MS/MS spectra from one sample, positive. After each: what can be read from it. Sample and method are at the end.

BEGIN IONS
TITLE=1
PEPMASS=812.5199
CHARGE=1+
87.045 190 C4H7O2+
89.060 999 C4H9O2+
90.063 46
131.070 61 C6H11O3+
133.086 676
134.089 48
175.096 41 C8H15O4+
177.112 215 C8H17O4+
221.138 33
812.520 89 C36H78NO18+ (precursor)
END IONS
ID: Likely formula C36H74O18 ([M+NH4]+, ion C36H78NO18+). Estimated probability 0.89. Retention 165 s.
Ranked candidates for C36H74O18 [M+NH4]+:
0.30 CCC(COCCOCCOCCOCCOCCO)(COCCOCCOCCOCCOCCO)COCCOCCOCCOCCOCCO
0.05 CCC(COCCOCCOCCOCCO)(COCCOCCOCCOCCO)COCCOCCOCCOCCOCCOCCOCCO (in silico)
0.04 CCC(CO)(COCCOCCOCCOCCOCCOCCOCCO)COCCOCCOCCOCCOCCOCCOCCOCCO (in silico)
0.61 other

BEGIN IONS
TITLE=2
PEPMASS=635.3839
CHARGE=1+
87.045 158 C4H7O2+
89.060 999 C4H9O2+ (*CCOCCO)
90.063 46
131.070 43 C6H11O3+
133.086 621
134.089 42
175.096 24
177.112 136 C8H17O4+ (*CCOCCOCCOCCO)
END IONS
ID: [M+H]+ of C28H58O15, probably HO-PEG14-OH, OCCOCCOCCOCCOCCOCCOCCOCCOCCOCCOCCOCCOCCOCCO. Estimated probability 0.83. Retention 166 s.
Ranked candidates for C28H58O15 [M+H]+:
0.83 HO-PEG14-OH, OCCOCCOCCOCCOCCOCCOCCOCCOCCOCCOCCOCCOCCOCCO
0.17 other

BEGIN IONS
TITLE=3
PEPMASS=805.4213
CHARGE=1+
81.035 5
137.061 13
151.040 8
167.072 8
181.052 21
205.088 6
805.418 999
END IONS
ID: Tentative composition C34H70KO18+. This ion alone may not settle the call. Retention 166 s.

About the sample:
Listed for the study as a whole: Homo sapiens, environmental samples
MS platform: Orbitrap (Q-Exactive)
Study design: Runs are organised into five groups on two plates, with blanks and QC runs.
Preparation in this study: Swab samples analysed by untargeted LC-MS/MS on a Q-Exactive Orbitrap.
Sample metadata: material: swab
